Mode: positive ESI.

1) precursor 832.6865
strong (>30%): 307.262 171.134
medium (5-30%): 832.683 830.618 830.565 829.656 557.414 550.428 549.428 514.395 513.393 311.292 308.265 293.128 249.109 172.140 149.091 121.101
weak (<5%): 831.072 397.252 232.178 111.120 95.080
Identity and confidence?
By mass alone: 149.091 C5H13N2O3+, 121.101 C9H13+. Observed at 12.3 min.

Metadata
Source: Homo sapiens
Instrument: maXis
Study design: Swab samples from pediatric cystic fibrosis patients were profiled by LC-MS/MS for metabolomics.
Method: maXis LC-MS/MS
Clinical group: pediatric cystic fibrosis
Project: Pediatric CF samples
